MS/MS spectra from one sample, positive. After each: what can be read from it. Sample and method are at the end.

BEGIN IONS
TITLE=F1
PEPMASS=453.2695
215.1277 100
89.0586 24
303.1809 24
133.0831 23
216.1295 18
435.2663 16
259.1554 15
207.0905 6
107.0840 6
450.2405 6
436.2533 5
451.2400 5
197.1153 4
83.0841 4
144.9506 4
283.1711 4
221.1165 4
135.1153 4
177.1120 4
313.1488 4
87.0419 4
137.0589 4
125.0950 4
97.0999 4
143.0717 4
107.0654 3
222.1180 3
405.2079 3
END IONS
Likely formula C21H40O10 ([M+H]+, ion C21H41O10+). A better scan would help confirm this. Estimated probability 0.77. Observed at 180 s.
Peaks:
- m/z 89.0586 C4H9O2+
- m/z 215.1277 C11H19O4+
- m/z 221.1165 C13H17O3+
Possible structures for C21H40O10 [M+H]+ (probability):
- O=C(CCCCCCCC(=O)OCCOCCOCCO)OCCOCCOCCO (in silico): 0.06
- O=C(CCCCCCCC(=O)OCCOCCOCCOCCO)OCCOCCO (in silico): 0.05
- something else: 0.89

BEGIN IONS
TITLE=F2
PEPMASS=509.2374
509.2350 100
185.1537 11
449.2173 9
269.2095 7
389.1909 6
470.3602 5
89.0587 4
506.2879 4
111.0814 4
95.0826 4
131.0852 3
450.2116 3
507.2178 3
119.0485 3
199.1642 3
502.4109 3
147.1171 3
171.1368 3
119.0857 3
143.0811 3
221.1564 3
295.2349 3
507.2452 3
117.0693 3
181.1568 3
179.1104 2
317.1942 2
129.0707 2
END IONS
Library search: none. No formula scored well. Low-mass fragments fit 143.0811 C6H11N2O2+, 131.0852 C10H11+, 117.0693 C9H9+. Observed at 253 s.

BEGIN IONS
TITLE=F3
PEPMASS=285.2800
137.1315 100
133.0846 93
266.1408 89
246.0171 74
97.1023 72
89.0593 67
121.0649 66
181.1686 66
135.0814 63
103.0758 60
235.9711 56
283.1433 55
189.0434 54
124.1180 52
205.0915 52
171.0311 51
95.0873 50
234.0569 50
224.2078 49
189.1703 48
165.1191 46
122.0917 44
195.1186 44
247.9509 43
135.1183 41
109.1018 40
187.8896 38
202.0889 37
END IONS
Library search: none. No formula scored well. Low-mass fragments fit 89.0593 C4H9O2+. Commonly read as 89.0593 (polyethylene glycol unit), though other structures fit. Observed at 60 s.

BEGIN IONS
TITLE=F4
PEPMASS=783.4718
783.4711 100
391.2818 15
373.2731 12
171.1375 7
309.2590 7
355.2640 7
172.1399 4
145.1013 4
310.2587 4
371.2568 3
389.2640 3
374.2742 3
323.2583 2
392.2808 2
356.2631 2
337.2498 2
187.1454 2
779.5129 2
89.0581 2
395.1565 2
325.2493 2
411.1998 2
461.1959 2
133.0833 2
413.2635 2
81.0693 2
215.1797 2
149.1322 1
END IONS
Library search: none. No formula scored well. Low-mass fragments fit 171.1375 C10H19O2+, 149.1322 C11H17+, 81.0693 C6H9+. Observed at 240 s.

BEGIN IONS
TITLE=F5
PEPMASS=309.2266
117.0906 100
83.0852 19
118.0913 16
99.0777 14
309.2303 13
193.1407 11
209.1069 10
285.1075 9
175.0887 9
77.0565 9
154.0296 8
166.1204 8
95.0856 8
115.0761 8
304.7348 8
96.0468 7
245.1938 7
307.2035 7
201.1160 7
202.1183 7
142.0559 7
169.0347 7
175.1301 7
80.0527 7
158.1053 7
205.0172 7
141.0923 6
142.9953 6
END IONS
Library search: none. No formula scored well. Low-mass fragments fit 117.0906 C6H13O2+, 95.0856 C7H11+, 83.0852 C6H11+. Observed at 172 s.

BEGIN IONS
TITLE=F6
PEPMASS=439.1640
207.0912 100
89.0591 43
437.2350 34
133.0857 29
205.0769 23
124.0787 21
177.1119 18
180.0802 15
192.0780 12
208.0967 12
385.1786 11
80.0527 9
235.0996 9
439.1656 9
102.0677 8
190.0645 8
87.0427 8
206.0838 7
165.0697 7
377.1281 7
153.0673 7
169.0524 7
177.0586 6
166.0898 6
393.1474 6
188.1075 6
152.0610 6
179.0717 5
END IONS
Likely formula C22H23ClN6O2 ([M+H]+, ion C22H24ClN6O2+). Class: Azoles. Estimated probability 0.75. Observed at 175 s.
Peaks:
- m/z 153.0673 C6H14ClO2+
- m/z 165.0697 C13H9+
- m/z 169.0524 C8H10ClN2+
- m/z 180.0802 C13H10N+
- m/z 190.0645 C14H8N+
- m/z 192.0780 C8H15ClNO2+
- m/z 205.0769 C13H14Cl+
- m/z 207.0912 C14H11N2+
- m/z 235.0996 C13H16ClN2+
- m/z 439.1656 precursor
Possible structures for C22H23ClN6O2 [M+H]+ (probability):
- CCCC(O)c1nc(Cl)c(CO)n1Cc1ccc(-c2ccccc2-c2nn[nH]n2)cc1: 0.35
- CCCCc1nc(Cl)c(C(O)O)n1Cc1ccc(-c2ccccc2-c2nn[nH]n2)cc1: 0.16
- CC(O)CCc1nc(Cl)c(CO)n1Cc1ccc(-c2ccccc2-c2nn[nH]n2)cc1: 0.10
- something else: 0.39

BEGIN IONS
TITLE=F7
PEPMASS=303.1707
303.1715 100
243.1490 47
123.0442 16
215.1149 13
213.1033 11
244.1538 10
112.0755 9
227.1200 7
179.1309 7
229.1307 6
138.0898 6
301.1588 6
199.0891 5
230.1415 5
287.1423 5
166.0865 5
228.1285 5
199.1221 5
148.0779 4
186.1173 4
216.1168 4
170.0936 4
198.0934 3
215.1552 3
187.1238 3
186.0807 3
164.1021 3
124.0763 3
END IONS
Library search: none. No formula scored well. Neutral losses: C2H4O2 to 243.1490. Low-mass fragments fit 112.0755 C6H10NO+. Observed at 200 s.

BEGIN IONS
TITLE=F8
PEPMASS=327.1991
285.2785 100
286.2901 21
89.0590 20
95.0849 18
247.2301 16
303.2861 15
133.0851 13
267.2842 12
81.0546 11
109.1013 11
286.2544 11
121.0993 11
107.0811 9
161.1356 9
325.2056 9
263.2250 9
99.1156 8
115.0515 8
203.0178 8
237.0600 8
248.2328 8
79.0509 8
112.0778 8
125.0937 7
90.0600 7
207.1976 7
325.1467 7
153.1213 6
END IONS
Tentative composition C18H31O3S+. The call may need more than this one scan. Some main peaks are unassigned, so the spectrum may be mixed. Observed at 105 s.

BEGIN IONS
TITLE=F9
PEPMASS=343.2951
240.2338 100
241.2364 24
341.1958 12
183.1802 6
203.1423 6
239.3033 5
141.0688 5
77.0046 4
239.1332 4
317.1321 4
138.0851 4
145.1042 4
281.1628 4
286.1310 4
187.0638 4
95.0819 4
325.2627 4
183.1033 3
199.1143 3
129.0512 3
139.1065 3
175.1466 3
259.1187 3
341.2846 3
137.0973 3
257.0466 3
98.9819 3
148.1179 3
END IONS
Tentative composition C19H39N2O3+. Observed at 220 s.

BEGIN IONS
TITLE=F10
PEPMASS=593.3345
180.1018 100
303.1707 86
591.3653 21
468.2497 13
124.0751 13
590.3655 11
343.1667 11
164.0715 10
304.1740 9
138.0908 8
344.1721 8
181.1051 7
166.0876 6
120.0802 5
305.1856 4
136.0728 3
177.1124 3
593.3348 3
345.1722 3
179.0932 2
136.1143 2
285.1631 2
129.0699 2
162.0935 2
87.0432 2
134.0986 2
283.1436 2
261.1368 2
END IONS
Tentatively Urobilinogen, CCC1=C(C)C(Cc2[nH]c(Cc3[nH]c(CC4NC(=O)C(C)=C4CC)c(C)c3CCC(=O)O)c(CCC(=O)O)c2C)NC1=O or a related isomer (C33H44N4O6, [M+H]+). Class: Tetrapyrroles and derivatives. Estimated probability 0.51. Observed at 220 s.
Peaks:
- m/z 120.0802 C8H10N+
- m/z 124.0751 C7H10NO+
- m/z 138.0908 C8H12NO+
- m/z 180.1018 C10H14NO2+
- m/z 303.1707 C20H21N3+•
- m/z 468.2497 C31H34NO3+
- m/z 593.3348 precursor
Possible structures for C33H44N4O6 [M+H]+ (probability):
- Urobilinogen, CCC1=C(C)C(Cc2[nH]c(Cc3[nH]c(CC4NC(=O)C(C)=C4CC)c(C)c3CCC(=O)O)c(CCC(=O)O)c2C)NC1=O: 0.40
- CCC1=C(C)C(Cc2[nH]c(Cc3[nH]c(CC4NC(=O)C(CC)=C4C)c(C)c3CCC(=O)O)c(CCC(=O)O)c2C)NC1=O: 0.06
- something else: 0.54

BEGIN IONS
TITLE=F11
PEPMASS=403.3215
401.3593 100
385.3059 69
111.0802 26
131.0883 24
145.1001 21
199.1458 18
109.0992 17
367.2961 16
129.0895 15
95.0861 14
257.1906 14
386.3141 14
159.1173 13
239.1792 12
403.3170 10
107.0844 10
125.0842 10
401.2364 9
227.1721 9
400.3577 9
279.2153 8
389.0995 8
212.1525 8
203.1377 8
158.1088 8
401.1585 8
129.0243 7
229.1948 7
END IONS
Tentative composition C26H43O3+. Observed at 211 s.

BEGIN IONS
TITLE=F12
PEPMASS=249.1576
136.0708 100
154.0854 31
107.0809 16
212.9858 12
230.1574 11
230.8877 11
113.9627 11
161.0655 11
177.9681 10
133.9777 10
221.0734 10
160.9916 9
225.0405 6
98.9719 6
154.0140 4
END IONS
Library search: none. No formula scored well. Low-mass fragments fit 154.0854 C8H12NO2+, 107.0809 C3H11N2O2+. Observed at 92 s.

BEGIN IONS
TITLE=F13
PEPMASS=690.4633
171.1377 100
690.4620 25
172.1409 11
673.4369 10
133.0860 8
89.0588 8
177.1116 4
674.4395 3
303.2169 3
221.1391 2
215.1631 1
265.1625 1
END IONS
Likely CCCCCCCC(=O)OCCOCCOCCOCCOCCOCCOCCOCCOCCOCCOCCOCCO (C32H64O14, [M+NH4]+). Class: Fatty Acyls. Estimated probability 0.78. Observed at 237 s.
Peaks:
- m/z 89.0588 C4H9O2+ from *CCOCCO
- m/z 133.0860 C6H13O3+ from *CCOCCOCCO
- m/z 171.1377 C10H19O2+ from *CCOC(=O)CCCCCCC
- m/z 177.1116 C8H17O4+ from *CCOCCOCCOCCO
- m/z 690.4620 precursor
Possible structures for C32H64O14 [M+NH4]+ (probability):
- CCCCCCCC(=O)OCCOCCOCCOCCOCCOCCOCCOCCOCCOCCOCCOCCO: 0.78
- something else: 0.22

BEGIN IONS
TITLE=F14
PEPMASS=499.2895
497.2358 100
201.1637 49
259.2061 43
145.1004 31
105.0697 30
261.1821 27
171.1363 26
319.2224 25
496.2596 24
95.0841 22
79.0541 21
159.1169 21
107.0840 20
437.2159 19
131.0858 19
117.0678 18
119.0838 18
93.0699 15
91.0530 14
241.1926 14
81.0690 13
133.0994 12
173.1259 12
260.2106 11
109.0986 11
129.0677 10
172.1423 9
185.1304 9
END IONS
Tentative composition C26H43O9+. Observed at 263 s.

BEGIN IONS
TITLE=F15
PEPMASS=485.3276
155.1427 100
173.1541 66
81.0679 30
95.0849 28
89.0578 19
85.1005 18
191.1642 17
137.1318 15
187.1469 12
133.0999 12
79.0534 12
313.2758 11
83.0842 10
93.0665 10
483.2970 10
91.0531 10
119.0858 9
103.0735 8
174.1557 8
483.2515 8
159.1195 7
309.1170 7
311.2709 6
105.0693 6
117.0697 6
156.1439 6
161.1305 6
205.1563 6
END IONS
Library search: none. No formula scored well. Low-mass fragments fit 155.1427 C10H19O+, 137.1318 C10H17+, 117.0697 C9H9+, 105.0693 C8H9+, 95.0849 C7H11+, 85.1005 C6H13+, 79.0534 C6H7+. Observed at 263 s.

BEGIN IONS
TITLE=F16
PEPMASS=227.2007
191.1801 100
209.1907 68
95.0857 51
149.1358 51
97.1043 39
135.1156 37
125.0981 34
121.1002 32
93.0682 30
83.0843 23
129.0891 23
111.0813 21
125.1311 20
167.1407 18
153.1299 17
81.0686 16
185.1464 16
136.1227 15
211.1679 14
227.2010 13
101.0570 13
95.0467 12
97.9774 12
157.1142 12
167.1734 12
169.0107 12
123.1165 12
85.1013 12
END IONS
The ion is C14H27O2+. A better scan would help confirm this. Observed at 254 s.

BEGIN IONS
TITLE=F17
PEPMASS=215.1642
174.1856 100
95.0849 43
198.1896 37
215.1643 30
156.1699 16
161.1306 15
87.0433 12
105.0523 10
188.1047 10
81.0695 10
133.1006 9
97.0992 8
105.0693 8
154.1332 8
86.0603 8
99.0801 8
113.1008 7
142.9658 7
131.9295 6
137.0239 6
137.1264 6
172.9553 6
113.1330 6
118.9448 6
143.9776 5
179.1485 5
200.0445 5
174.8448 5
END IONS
Tentative composition C12H23O3+. The call may need more than this one scan. Some main peaks are unassigned, so the spectrum may be mixed. Observed at 209 s.

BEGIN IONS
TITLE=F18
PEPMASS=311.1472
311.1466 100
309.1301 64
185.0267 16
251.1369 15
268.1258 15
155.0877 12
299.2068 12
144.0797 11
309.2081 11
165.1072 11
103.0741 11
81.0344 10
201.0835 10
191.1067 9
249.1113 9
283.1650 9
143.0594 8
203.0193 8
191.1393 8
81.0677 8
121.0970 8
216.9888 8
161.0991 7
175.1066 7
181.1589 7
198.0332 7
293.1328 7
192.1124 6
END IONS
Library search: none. Candidate ion formulas, none certain: C12H19N6O4+ (45% of fragment height). Low-mass fragments fit 144.0797 C10H10N+, 143.0594 C9H7N2+, 121.0970 C4H13N2O2+. Observed at 195 s.

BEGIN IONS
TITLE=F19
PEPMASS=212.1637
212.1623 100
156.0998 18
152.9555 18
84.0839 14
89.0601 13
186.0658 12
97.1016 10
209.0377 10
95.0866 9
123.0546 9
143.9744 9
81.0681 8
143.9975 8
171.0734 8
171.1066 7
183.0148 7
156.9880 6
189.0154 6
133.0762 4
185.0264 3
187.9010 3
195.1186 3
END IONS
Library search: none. No formula scored well. Neutral losses: C4H8 to 156.0998. Observed at 56 s.

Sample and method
Species: Homo sapiens
Acquired on: maXis
Run details: material: feces (swab extract); extract: 90% ethanol-water
Dataset: AMG Veg 500 09222016
